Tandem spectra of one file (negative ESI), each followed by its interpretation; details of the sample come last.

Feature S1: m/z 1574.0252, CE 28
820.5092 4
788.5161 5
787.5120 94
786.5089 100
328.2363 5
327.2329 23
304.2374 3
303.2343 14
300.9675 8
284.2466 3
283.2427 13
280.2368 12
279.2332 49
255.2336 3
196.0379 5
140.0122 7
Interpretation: Ion formula C90H147N2O16P2-; adduct and structure open. Another ion of the same compound would help confirm this. Much of the strong signal is not assigned to this ion. tR 8.2 min.

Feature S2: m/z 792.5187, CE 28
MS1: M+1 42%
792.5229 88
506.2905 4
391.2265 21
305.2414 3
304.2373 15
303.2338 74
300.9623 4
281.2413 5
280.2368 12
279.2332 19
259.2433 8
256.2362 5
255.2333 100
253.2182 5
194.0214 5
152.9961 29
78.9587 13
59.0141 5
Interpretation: Tentative composition C44H75NO9P-. (p = 0.63). tR 8.2 min.
Fragment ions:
  59.0141: C2H3O2-
  78.9587: O3P-
  152.9961: C3H6O5P-
  253.2182: C16H29O2-
  255.2333: C16H31O2-
  259.2433: C19H31-
  279.2332: C18H31O2-
  303.2338: C20H31O2-
  391.2265: C19H36O6P-
  792.5229: C44H75NO9P- precursor

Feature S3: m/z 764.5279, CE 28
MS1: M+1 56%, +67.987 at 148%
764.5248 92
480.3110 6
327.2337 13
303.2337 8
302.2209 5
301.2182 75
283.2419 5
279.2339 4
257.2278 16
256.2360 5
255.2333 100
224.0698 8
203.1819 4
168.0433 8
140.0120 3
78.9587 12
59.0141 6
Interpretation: [M-H]- of C43H76NO8P; a weak lead is CCC=CCC=CCC=CCC=CCC=CCCCC(=O)OCC(COP(=O)(O)OCCN(C)C)OC(=O)CCCCCCCCCCCCCCC or something close to it. Likely class: Glycerophospholipids. (p = 0.53). tR 8.2 min.
Fragment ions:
  59.0141: C2H3O2-
  78.9587: O3P-
  168.0433: C4H11NO4P-
  224.0698: C7H15NO5P-
  255.2333: C16H31O2-
  257.2278: C19H29-
  279.2339: C18H31O2-
  301.2182: C20H29O2-
  303.2337: C20H31O2-
  327.2337: C22H31O2-
  480.3110: C23H47NO7P-
  764.5248: C43H75NO8P- precursor
Structure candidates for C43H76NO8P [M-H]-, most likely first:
  18% CCC=CCC=CCC=CCC=CCC=CCCCC(=O)OC(COC(=O)CCCCCCCCCCCCCCC)COP(=O)(O)OCCN(C)C
  18% CCC=CCC=CCC=CCC=CCC=CCCCC(=O)OCC(COP(=O)(O)OCCN(C)C)OC(=O)CCCCCCCCCCCCCCC
  3% CCC=CCC=CCC=CCC=CCCCCC(=O)OCC(COP(=O)(O)OCCN(C)C)OC(=O)CCCCCCCC=CCCCCCCCC
  61% something else

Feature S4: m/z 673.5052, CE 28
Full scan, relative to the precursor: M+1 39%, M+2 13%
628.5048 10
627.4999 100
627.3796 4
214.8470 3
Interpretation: Tentative composition C41H69O7-. This scan alone may not settle the call. (p = 0.82). tR 8.2 min.
Fragment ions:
  627.4999: C40H67O5- loss of CH2O2

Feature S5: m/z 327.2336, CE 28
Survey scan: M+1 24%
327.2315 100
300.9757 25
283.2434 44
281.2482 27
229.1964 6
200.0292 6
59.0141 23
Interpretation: Losses from the precursor: CO2 to 283.2434. Small ions: 59.0141 C2H3O2-. tR 8.2 min.

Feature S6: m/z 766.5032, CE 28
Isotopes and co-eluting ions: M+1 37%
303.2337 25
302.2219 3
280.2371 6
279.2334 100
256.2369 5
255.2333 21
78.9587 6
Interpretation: Tentatively the lipid PS O-36:5 (C42H74NO9P, [M-H]-). (p = 0.51). tR 8.2 min.
Fragment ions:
  78.9587: O3P-
  255.2333: C16H31O2-
  279.2334: C18H31O2-
  303.2337: C20H31O2-

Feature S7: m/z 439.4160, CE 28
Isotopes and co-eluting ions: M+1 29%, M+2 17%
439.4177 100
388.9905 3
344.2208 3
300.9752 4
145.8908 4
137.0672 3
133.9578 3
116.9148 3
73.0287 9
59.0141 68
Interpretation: Tentative composition C28H55O3-. (p = 0.85). tR 8.2 min.
Fragment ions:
  59.0141: C2H3O2-
  73.0287: C3H5O2-
  439.4177: C28H55O3- precursor

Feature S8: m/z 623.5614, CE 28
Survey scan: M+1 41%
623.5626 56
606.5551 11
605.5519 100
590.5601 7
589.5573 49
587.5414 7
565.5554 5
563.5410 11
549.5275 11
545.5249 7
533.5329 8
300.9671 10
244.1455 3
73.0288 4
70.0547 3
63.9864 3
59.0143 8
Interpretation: Tentative composition C39H75O5-. This scan alone may not settle the call. (p = 0.69). tR 8.2 min.
Fragment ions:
  59.0143: C2H3O2-
  73.0288: C3H5O2-
  533.5329: C36H69O2- loss of C3H6O3
  549.5275: C36H69O3- loss of C3H6O2
  563.5410: C37H71O3- loss of C2H4O2
  565.5554: C37H73O3- loss of C2H2O2
  587.5414: C39H71O3- loss of 2 H2O
  605.5519: C39H73O4- loss of H2O
  623.5626: C39H75O5- precursor

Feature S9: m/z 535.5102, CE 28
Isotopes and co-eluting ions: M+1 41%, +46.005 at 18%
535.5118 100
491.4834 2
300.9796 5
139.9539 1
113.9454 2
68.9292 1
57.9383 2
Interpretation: Likely inorganic or metal-containing ion. (p = 0.65). tR 8.2 min.

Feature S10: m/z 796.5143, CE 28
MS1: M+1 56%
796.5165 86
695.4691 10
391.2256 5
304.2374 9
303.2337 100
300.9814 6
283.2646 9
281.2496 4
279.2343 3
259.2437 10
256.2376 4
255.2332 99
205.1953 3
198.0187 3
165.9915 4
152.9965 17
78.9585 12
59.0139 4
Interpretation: Likely the lipid PS 37:4 (C43H76NO10P, [M-H]-). (p = 0.89). tR 8.3 min.
Fragment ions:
  59.0139: C2H3O2-
  78.9585: O3P-
  152.9965: C3H6O5P-
  255.2332: C16H31O2-
  259.2437: C19H31-
  281.2496: C18H33O2-
  283.2646: C18H35O2-
  303.2337: C20H31O2-
  391.2256: C19H36O6P-
  796.5165: C43H75NO10P- precursor

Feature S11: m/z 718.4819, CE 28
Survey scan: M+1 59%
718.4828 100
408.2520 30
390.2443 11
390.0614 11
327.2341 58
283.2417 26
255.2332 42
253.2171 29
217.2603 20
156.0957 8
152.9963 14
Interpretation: Likely the lipid PE O-36:7 (C41H70NO7P, [M-H]-). (p = 0.90). tR 8.3 min.
Fragment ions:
  152.9963: C3H6O5P-
  253.2171: C16H29O2-
  255.2332: C16H31O2-
  327.2341: C22H31O2-
  390.2443: C26H32NO2-
  408.2520: C19H39NO6P-
  718.4828: C41H69NO7P- precursor

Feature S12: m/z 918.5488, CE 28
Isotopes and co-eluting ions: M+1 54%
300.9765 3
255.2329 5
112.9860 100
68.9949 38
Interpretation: Tentative composition C48H82NNaO12P-. Another ion of the same compound would help confirm this. (p = 0.70). tR 8.3 min.
Fragment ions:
  68.9949: CH2NaO2-
  112.9860: C2H2NaO4-
  255.2329: C16H31O2-

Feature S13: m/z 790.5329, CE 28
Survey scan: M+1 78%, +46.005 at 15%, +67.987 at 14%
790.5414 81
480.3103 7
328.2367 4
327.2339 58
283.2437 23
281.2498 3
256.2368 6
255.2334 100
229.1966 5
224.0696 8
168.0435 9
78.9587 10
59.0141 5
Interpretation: Likely the lipid PE 40:7 (C45H76NO8P, [M-H]-). What was isolated is the M+2 isotope of that ion. (p = 0.75). tR 8.3 min.

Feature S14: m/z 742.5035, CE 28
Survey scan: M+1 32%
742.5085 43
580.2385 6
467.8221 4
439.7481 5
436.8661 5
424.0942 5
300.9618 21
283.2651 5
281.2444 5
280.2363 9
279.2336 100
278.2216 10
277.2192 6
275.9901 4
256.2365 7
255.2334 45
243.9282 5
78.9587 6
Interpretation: Tentative composition C40H73NO9P-. Another ion of the same compound would help confirm this. (p = 0.53). tR 8.3 min.
Fragment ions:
  78.9587: O3P-
  255.2334: C16H31O2-
  279.2336: C18H31O2-
  283.2651: C18H35O2-
  742.5085: C40H73NO9P- precursor

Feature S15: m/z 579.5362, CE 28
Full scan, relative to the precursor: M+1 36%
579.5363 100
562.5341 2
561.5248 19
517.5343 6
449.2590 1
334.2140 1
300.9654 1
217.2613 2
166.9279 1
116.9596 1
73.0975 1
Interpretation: Ion formula C37H71O4-; adduct and structure open. This scan alone may not settle the call. (p = 0.91). tR 8.3 min.
Fragment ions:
  517.5343: C36H69O- loss of CH2O3
  561.5248: C37H69O3- loss of H2O
  579.5363: C37H71O4- precursor

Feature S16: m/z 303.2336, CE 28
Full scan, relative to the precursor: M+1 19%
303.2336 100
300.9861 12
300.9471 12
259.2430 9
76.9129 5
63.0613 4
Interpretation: Tentative composition C20H31O2-. Possibly formed in the source. tR 8.3 min.

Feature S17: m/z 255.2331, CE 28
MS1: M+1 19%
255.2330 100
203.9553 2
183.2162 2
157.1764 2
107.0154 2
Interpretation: Tentative composition C16H31O2-. Possibly formed in the source. tR 8.3 min.

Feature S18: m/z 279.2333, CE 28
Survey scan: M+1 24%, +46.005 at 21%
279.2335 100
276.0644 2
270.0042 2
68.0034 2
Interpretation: Tentative composition C18H31O2-. Possibly formed in the source. tR 8.4 min.

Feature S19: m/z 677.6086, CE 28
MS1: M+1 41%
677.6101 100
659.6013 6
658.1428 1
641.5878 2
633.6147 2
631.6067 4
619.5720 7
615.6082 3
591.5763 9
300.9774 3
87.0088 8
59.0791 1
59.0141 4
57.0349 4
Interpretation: Losses from the precursor: 2 H2O to 641.5878. Small ions: 87.0088 C3H3O3-, 59.0141 C2H3O2-, 57.0349 C3H5O-. tR 8.4 min.

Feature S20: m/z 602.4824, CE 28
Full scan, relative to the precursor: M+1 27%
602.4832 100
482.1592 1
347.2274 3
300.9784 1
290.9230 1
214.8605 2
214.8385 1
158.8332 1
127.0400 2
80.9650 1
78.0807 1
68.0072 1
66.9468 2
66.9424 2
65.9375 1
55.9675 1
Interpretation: [M-H]- of C34H69NO5S; a weak lead is CCCCCCCCCCCCCCCC(=O)NC(CS(=O)(=O)O)C(O)CCCCCCCCCCCCCCC or something close to it. tR 8.4 min.

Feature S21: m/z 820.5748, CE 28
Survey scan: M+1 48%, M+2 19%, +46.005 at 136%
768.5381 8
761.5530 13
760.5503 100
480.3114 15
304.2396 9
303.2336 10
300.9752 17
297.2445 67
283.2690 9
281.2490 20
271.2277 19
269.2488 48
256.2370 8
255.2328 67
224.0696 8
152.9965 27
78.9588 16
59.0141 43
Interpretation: Small ions: 59.0141 C2H3O2-. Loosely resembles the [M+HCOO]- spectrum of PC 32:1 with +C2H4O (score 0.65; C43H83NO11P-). tR 8.4 min.

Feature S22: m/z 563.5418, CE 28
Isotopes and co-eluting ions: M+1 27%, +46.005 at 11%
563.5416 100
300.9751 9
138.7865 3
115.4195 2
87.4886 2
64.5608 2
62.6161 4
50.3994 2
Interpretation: Tentative composition C37H71O3-. Another ion of the same compound would help confirm this. tR 8.4 min.

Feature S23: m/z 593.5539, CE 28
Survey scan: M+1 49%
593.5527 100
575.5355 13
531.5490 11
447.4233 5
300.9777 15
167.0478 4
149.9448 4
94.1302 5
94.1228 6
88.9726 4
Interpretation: Likely inorganic or metal-containing ion. (p = 0.65). tR 8.4 min.

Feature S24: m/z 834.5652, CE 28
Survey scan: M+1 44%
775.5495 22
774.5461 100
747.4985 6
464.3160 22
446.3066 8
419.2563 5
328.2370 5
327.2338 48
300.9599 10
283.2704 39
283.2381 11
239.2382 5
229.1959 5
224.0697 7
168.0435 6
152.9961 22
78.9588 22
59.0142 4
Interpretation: Likely the lipid PC O-38:7 (C46H80NO7P, [M+HCOO]-). (p = 0.74). tR 8.4 min.
Fragment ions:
  59.0142: C2H3O2-
  78.9588: O3P-
  152.9961: C3H6O5P-
  168.0435: C4H11NO4P-
  224.0697: C7H15NO5P-
  229.1959: C17H25-
  239.2382: C16H31O-
  327.2338: C22H31O2-
  419.2563: C21H40O6P-
  747.4985: C43H72O8P- loss of C4H9NO
  774.5461: C45H77NO7P- loss of C2H4O2

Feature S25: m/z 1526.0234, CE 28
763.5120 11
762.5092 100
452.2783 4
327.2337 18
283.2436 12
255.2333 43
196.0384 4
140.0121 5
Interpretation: Ion formula C86H147N2O16P2-; adduct and structure open. Another ion of the same compound would help confirm this. Much of the strong signal is not assigned to this ion. tR 8.4 min.

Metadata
Organism: Mus musculus
Mass spectrometer: Thermo Q Exactive HF hybrid Orbitrap
Study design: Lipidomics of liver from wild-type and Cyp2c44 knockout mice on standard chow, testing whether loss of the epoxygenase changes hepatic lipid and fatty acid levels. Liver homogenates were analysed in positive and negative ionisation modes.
Preparation in this study: Liver homogenised in PBS, SPLASH internal standards, Bligh-Dyer extraction, resuspended in methanol:chloroform 9:1; Vanquish UHPLC with Q Exactive HF, data-dependent acquisition, positive and negative ESI.
Material: liver
Medium: standard chow diet
Title: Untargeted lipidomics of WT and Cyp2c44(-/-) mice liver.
